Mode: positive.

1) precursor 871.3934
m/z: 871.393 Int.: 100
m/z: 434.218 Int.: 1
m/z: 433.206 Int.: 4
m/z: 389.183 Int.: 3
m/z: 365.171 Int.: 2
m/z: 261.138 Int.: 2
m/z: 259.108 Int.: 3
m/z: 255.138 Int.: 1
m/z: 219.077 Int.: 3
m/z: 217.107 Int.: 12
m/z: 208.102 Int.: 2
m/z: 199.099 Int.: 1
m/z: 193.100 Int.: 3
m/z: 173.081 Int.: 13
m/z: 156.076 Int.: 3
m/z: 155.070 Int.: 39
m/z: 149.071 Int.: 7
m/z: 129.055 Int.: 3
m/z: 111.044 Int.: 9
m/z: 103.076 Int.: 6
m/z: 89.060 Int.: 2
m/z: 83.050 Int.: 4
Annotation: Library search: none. No confident formula. Low-mass fragments fit 111.044 C6H7O2+, 103.076 C5H11O2+, 83.050 C5H7O+. Retention time: 5.8 min.

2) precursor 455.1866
m/z: 455.189 Int.: 100 [C20H32NaO10+ (precursor)]
m/z: 433.213 Int.: 1
m/z: 316.152 Int.: 2
m/z: 261.133 Int.: 1
m/z: 225.043 Int.: 3
m/z: 217.107 Int.: 5 [C10H17O5+]
m/z: 208.102 Int.: 4
m/z: 199.099 Int.: 1
m/z: 173.081 Int.: 6 [C8H13O4+]
m/z: 156.074 Int.: 2
m/z: 155.070 Int.: 19
m/z: 147.103 Int.: 1
m/z: 147.047 Int.: 1
m/z: 129.055 Int.: 2 [C6H9O3+]
m/z: 127.076 Int.: 1 [C7H11O2+]
m/z: 111.044 Int.: 6 [C6H7O2+]
m/z: 103.076 Int.: 6 [C5H11O2+]
m/z: 101.060 Int.: 1 [C5H9O2+]
m/z: 100.052 Int.: 1
m/z: 95.016 Int.: 1
m/z: 89.060 Int.: 1 [C4H9O2+]
m/z: 83.050 Int.: 2 [C5H7O+]
Annotation: Tentative composition C20H32NaO10+. Another ion of the same compound would help confirm this. Retention time: 5.9 min.

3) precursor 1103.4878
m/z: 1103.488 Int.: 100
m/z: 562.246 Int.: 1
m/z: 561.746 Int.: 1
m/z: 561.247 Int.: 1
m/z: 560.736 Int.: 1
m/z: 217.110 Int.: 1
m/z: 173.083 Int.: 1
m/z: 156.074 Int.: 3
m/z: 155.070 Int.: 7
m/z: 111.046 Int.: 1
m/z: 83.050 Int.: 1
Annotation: Tentative composition C52H79O25+. This scan alone may not settle the call. Retention time: 5.9 min.

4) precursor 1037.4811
m/z: 433.207 Int.: 6 [C20H33O10+]
m/z: 389.180 Int.: 6 [C18H29O9+]
m/z: 261.133 Int.: 2
m/z: 218.110 Int.: 3
m/z: 217.107 Int.: 26 [C10H17O5+]
m/z: 199.096 Int.: 3
m/z: 174.084 Int.: 2
m/z: 173.081 Int.: 29 [C8H13O4+]
m/z: 156.074 Int.: 8
m/z: 155.070 Int.: 100
m/z: 129.055 Int.: 4
m/z: 127.075 Int.: 5 [C7H11O2+]
m/z: 111.044 Int.: 16 [C6H7O2+]
m/z: 101.060 Int.: 2
m/z: 83.050 Int.: 7 [C5H7O+]
Annotation: Tentative composition C48H77O24+. Retention time: 5.9 min.

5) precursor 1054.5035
m/z: 1038.483 Int.: 3
m/z: 1037.480 Int.: 4 [C48H77O24+ (NH3 lost)]
m/z: 433.206 Int.: 5 [C20H33O10+]
m/z: 389.180 Int.: 6 [C18H29O9+]
m/z: 261.133 Int.: 2
m/z: 218.110 Int.: 3
m/z: 217.107 Int.: 23 [C10H17O5+]
m/z: 199.096 Int.: 3
m/z: 174.084 Int.: 2
m/z: 173.081 Int.: 28 [C8H13O4+]
m/z: 156.074 Int.: 8
m/z: 155.070 Int.: 100
m/z: 129.055 Int.: 5 [C6H9O3+]
m/z: 127.075 Int.: 4 [C7H11O2+]
m/z: 111.044 Int.: 16 [C6H7O2+]
m/z: 83.050 Int.: 7 [C5H7O+]
Annotation: Tentative composition C48H80NO24+. Retention time: 5.9 min.

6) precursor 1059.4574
m/z: 1059.460 Int.: 100 [C48H76NaO24+ (precursor)]
m/z: 1053.349 Int.: 1
m/z: 671.304 Int.: 1 [C34H48NaO12+]
m/z: 627.273 Int.: 1 [C23H47O19+]
m/z: 526.167 Int.: 1
m/z: 451.449 Int.: 1
m/z: 449.654 Int.: 1
m/z: 217.108 Int.: 1 [C10H17O5+]
m/z: 173.083 Int.: 2
m/z: 172.921 Int.: 1
m/z: 157.077 Int.: 1
m/z: 156.076 Int.: 1
m/z: 155.070 Int.: 10
m/z: 147.103 Int.: 1 [C7H15O3+]
m/z: 111.046 Int.: 2
m/z: 103.077 Int.: 4
m/z: 83.050 Int.: 1 [C5H7O+]
Annotation: Tentative composition C48H76NaO24+. Another ion of the same compound would help confirm this. Retention time: 5.9 min.

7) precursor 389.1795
m/z: 389.180 Int.: 34 [C18H29O9+ (precursor)]
m/z: 345.154 Int.: 5 [C16H25O8+ (C2H4O lost)]
m/z: 261.133 Int.: 4 [C12H21O6+ (C6H8O3 lost)]
m/z: 218.111 Int.: 2
m/z: 217.107 Int.: 18 [C10H17O5+ (C8H12O4 lost)]
m/z: 199.097 Int.: 2
m/z: 174.084 Int.: 4
m/z: 173.081 Int.: 32 [C8H13O4+]
m/z: 167.034 Int.: 4
m/z: 156.074 Int.: 10
m/z: 155.070 Int.: 100
m/z: 149.023 Int.: 36 [C8H5O3+]
m/z: 129.055 Int.: 6 [C6H9O3+]
m/z: 127.076 Int.: 5 [C7H11O2+]
m/z: 113.060 Int.: 2
m/z: 111.044 Int.: 14 [C6H7O2+]
m/z: 103.076 Int.: 3
m/z: 101.060 Int.: 3
m/z: 83.086 Int.: 2
m/z: 83.050 Int.: 8 [C5H7O+]
Annotation: Tentatively 1,4,7,14,17-pentaoxacyclotricosane-8,13,18,23-tetrone, O=C1CCCCC(=O)OCCOC(=O)CCCCC(=O)OCCOCCO1 (C18H28O9, [M+H]+). Retention time: 5.9 min.
Ranked candidates for C18H28O9 [M+H]+: 1,4,7,14,17-pentaoxacyclotricosane-8,13,18,23-tetrone, O=C1CCCCC(=O)OCCOC(=O)CCCCC(=O)OCCOCCO1 (0.65); something else (0.35)

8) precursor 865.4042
m/z: 865.405 Int.: 5 [C40H65O20+ (precursor)]
m/z: 433.206 Int.: 7 [C20H33O10+]
m/z: 389.180 Int.: 5 [C18H29O9+]
m/z: 261.133 Int.: 2
m/z: 218.110 Int.: 2
m/z: 217.107 Int.: 23 [C10H17O5+]
m/z: 199.096 Int.: 3
m/z: 174.084 Int.: 2
m/z: 173.081 Int.: 21 [C8H13O4+]
m/z: 156.074 Int.: 9
m/z: 155.070 Int.: 100
m/z: 129.055 Int.: 5 [C6H9O3+]
m/z: 127.075 Int.: 5 [C7H11O2+]
m/z: 113.060 Int.: 2
m/z: 111.044 Int.: 16 [C6H7O2+]
m/z: 101.060 Int.: 3
m/z: 83.050 Int.: 7 [C5H7O+]
Annotation: Tentative composition C40H65O20+. Retention time: 5.9 min.

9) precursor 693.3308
m/z: 693.333 Int.: 7 [C32H53O16+ (precursor)]
m/z: 649.307 Int.: 2
m/z: 605.280 Int.: 3
m/z: 433.207 Int.: 5 [C20H33O10+]
m/z: 389.180 Int.: 4 [C18H29O9+]
m/z: 268.978 Int.: 4
m/z: 261.133 Int.: 9 [C12H21O6+]
m/z: 218.110 Int.: 3
m/z: 217.107 Int.: 26 [C10H17O5+]
m/z: 199.096 Int.: 3
m/z: 174.084 Int.: 2
m/z: 173.081 Int.: 27 [C8H13O4+]
m/z: 156.074 Int.: 9
m/z: 155.070 Int.: 100
m/z: 147.102 Int.: 4
m/z: 129.055 Int.: 5 [C6H9O3+]
m/z: 127.076 Int.: 4
m/z: 111.044 Int.: 14 [C6H7O2+]
m/z: 103.076 Int.: 17 [C5H11O2+]
m/z: 101.060 Int.: 2
m/z: 89.060 Int.: 5 [C4H9O2+]
m/z: 83.050 Int.: 7 [C5H7O+]
Annotation: Likely formula C32H52O16 ([M+H]+, ion C32H53O16+). Retention time: 5.9 min.

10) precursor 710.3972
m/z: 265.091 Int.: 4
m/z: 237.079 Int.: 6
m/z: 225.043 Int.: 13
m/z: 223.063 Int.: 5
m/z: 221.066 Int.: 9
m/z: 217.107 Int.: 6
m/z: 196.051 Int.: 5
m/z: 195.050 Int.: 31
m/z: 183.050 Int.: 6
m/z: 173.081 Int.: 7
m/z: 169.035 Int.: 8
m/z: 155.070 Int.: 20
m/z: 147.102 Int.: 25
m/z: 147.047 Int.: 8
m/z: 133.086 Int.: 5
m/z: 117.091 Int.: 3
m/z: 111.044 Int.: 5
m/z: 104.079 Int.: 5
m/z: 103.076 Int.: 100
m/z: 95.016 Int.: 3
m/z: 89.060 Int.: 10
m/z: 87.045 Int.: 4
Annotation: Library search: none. No confident formula. Low-mass fragments fit 103.076 C5H11O2+, 89.060 C4H9O2+. Retention time: 6.0 min.

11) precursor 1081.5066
m/z: 433.206 Int.: 5 [C20H33O10+]
m/z: 389.180 Int.: 4 [C18H29O9+]
m/z: 261.133 Int.: 2
m/z: 218.110 Int.: 2
m/z: 217.107 Int.: 21 [C10H17O5+]
m/z: 199.096 Int.: 3
m/z: 173.081 Int.: 21 [C8H13O4+]
m/z: 156.074 Int.: 8
m/z: 155.070 Int.: 100
m/z: 129.055 Int.: 3
m/z: 127.075 Int.: 5 [C7H11O2+]
m/z: 113.060 Int.: 2
m/z: 111.044 Int.: 17 [C6H7O2+]
m/z: 83.050 Int.: 7 [C5H7O+]
Annotation: Tentative composition C50H81O25+. Retention time: 6.0 min.

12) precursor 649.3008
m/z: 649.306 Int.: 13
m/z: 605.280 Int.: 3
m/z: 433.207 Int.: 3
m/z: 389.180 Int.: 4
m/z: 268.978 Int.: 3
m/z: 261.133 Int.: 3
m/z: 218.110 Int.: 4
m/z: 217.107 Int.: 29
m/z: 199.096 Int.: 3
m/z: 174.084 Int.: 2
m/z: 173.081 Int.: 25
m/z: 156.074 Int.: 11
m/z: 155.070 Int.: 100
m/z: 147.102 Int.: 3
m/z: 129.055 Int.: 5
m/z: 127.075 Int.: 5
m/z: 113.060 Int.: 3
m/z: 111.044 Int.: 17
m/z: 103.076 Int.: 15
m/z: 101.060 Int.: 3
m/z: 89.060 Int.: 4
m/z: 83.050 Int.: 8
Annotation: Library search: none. No confident formula. Low-mass fragments fit 103.076 C5H11O2+, 83.050 C5H7O+. Retention time: 6.0 min.

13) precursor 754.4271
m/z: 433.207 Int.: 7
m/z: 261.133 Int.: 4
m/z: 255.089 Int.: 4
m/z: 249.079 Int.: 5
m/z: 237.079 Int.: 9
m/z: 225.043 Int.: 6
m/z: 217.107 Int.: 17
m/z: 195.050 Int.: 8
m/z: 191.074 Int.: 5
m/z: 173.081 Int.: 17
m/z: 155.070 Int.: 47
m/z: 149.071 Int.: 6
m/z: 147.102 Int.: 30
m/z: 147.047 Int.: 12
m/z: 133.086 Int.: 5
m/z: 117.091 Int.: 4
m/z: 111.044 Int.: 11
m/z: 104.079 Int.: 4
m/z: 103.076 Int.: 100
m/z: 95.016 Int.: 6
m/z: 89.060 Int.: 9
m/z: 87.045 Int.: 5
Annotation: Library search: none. No confident formula. Low-mass fragments fit 103.076 C5H11O2+, 89.060 C4H9O2+. Retention time: 6.0 min.

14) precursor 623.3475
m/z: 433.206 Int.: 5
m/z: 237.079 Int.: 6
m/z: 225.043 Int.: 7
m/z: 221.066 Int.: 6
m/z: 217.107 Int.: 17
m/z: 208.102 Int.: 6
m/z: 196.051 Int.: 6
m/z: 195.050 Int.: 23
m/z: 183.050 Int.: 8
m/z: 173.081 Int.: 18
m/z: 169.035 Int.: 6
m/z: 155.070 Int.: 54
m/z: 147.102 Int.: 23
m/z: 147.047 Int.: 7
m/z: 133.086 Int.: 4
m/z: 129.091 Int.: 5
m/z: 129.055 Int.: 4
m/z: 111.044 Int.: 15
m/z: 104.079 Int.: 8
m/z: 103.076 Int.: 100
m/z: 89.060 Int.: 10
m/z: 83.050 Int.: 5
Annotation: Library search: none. No confident formula. Low-mass fragments fit 111.044 C6H7O2+, 103.076 C5H11O2+, 89.060 C4H9O2+. Retention time: 6.0 min.

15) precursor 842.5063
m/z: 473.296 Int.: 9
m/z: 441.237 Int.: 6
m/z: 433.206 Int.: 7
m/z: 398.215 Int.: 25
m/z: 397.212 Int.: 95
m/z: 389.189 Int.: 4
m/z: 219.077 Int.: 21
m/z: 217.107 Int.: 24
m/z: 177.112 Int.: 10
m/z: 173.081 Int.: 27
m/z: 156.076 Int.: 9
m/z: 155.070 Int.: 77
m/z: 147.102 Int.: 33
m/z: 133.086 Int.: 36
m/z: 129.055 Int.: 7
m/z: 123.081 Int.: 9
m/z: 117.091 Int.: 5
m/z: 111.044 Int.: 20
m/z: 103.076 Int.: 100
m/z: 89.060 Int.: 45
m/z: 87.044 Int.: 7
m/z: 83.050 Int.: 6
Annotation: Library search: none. No confident formula. Low-mass fragments fit 103.076 C5H11O2+, 89.060 C4H9O2+, 87.044 C4H7O2+, 83.050 C5H7O+. Commonly read as 89.060 (polyethylene glycol unit), though other structures fit. Retention time: 6.0 min.

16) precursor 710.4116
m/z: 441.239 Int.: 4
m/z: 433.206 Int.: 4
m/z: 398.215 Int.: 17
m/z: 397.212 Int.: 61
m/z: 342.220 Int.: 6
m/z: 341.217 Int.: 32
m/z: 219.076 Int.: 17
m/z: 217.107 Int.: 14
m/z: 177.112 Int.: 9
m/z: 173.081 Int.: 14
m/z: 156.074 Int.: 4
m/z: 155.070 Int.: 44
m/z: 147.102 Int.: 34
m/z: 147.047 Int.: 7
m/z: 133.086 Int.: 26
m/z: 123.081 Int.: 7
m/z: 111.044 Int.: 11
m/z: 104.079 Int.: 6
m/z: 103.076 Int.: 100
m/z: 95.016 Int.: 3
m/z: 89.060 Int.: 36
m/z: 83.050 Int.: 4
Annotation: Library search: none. Ranked ion formulas (unconfirmed): C37H60NO12+ 0.49. Low-mass fragments fit 103.076 C5H11O2+, 89.060 C4H9O2+. Commonly read as 89.060 (polyethylene glycol unit), though other structures fit. Retention time: 6.1 min.

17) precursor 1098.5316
m/z: 1082.511 Int.: 3
m/z: 1081.503 Int.: 4
m/z: 649.305 Int.: 2
m/z: 433.207 Int.: 5 [C20H33O10+]
m/z: 389.180 Int.: 5 [C18H29O9+]
m/z: 261.133 Int.: 2
m/z: 218.111 Int.: 2
m/z: 217.107 Int.: 21 [C10H17O5+]
m/z: 199.096 Int.: 3
m/z: 173.081 Int.: 22 [C8H13O4+]
m/z: 156.074 Int.: 9
m/z: 155.070 Int.: 100
m/z: 129.055 Int.: 4 [C6H9O3+]
m/z: 127.076 Int.: 4 [C7H11O2+]
m/z: 113.060 Int.: 3
m/z: 111.044 Int.: 15 [C6H7O2+]
m/z: 83.050 Int.: 6 [C5H7O+]
Annotation: Likely formula C50H80O25 ([M+NH4]+, ion C50H84NO25+). Retention time: 6.1 min.

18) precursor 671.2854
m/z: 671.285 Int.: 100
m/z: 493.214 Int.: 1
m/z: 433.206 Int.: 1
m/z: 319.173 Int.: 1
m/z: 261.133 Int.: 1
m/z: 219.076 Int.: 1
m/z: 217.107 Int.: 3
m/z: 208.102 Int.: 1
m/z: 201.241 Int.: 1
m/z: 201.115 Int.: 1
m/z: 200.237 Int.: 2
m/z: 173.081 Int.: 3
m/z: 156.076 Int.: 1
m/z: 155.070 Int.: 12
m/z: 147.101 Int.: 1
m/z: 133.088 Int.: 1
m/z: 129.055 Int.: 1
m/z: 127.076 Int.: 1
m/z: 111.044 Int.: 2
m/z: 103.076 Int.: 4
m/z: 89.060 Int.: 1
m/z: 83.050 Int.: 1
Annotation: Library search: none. No confident formula. Low-mass fragments fit 111.044 C6H7O2+, 103.076 C5H11O2+, 89.060 C4H9O2+, 83.050 C5H7O+. Retention time: 6.1 min.

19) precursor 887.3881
m/z: 887.388 Int.: 100 [C40H64NaO20+ (precursor)]
m/z: 433.207 Int.: 2
m/z: 389.188 Int.: 2
m/z: 316.155 Int.: 1
m/z: 261.137 Int.: 2
m/z: 259.111 Int.: 1
m/z: 251.084 Int.: 1
m/z: 219.079 Int.: 2 [C14H12NaO+]
m/z: 218.113 Int.: 1
m/z: 217.107 Int.: 7 [C10H17O5+]
m/z: 208.104 Int.: 1
m/z: 173.081 Int.: 7 [C8H13O4+]
m/z: 156.074 Int.: 3
m/z: 155.070 Int.: 26
m/z: 149.071 Int.: 3
m/z: 147.103 Int.: 2
m/z: 129.056 Int.: 2
m/z: 123.093 Int.: 1
m/z: 111.044 Int.: 7 [C6H7O2+]
m/z: 103.076 Int.: 8 [C5H11O2+]
m/z: 89.061 Int.: 2 [C4H9O2+]
m/z: 83.050 Int.: 2 [C5H7O+]
Annotation: Likely formula C40H64O20 ([M+Na]+, ion C40H64NaO20+). Another ion of the same compound would help confirm this. Retention time: 6.1 min.

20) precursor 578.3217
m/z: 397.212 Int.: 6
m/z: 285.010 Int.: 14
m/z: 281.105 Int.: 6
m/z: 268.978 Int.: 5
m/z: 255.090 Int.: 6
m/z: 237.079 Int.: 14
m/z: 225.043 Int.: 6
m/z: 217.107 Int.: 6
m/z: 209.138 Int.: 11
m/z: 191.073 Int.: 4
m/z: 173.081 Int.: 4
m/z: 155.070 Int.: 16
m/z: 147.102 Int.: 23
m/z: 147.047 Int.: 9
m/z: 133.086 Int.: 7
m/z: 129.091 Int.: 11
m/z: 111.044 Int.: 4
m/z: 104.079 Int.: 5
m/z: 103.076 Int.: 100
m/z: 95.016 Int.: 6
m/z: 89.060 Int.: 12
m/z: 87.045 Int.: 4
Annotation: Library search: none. No confident formula. Low-mass fragments fit 103.076 C5H11O2+, 89.060 C4H9O2+. Retention time: 6.2 min.

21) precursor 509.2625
m/z: 509.262 Int.: 100 [C27H38N2NaO6+ (precursor)]
m/z: 394.181 Int.: 4
m/z: 393.178 Int.: 17 [C21H26N2NaO4+ (C6H12O2 lost)]
m/z: 393.130 Int.: 1 [C21H22NaO6+ (C6H16N2 lost)]
m/z: 375.175 Int.: 1
m/z: 350.191 Int.: 2
m/z: 349.188 Int.: 7 [C20H26N2NaO2+ (C7H12O4 lost)]
m/z: 341.267 Int.: 2
m/z: 331.131 Int.: 1
m/z: 285.010 Int.: 1
m/z: 281.247 Int.: 1
m/z: 268.983 Int.: 1
m/z: 184.076 Int.: 1 [C12H10NO+]
m/z: 157.086 Int.: 1 [C8H13O3+]
m/z: 155.070 Int.: 2
m/z: 147.104 Int.: 1
m/z: 147.049 Int.: 1
m/z: 133.086 Int.: 1
m/z: 123.082 Int.: 1
m/z: 103.076 Int.: 6 [C5H11O2+]
m/z: 95.017 Int.: 1
m/z: 89.061 Int.: 2
Annotation: Likely formula C27H38N2O6 ([M+Na]+, ion C27H38N2NaO6+). Another ion of the same compound would help confirm this. Retention time: 6.2 min.

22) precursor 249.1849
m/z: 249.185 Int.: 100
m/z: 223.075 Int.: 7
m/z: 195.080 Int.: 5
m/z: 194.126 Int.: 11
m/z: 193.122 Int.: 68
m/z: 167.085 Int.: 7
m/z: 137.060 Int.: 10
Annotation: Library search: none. Ranked ion formulas (unconfirmed): C16H25O2+ 0.59. If C16H25O2+: peaks explained: 193.122 C12H17O2+, 137.060 C8H9O2+. Precursor loses C4H8 to 193.122. Retention time: 6.2 min.

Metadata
Source: Homo sapiens
Mass spectrometer: Q Exactive
Study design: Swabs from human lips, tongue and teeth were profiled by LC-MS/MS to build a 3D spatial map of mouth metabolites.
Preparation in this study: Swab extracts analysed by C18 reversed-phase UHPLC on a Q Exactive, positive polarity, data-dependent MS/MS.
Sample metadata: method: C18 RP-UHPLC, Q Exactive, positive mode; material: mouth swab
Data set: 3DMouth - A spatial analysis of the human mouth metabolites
Keywords: Human, Swab, Mouth, Teeth
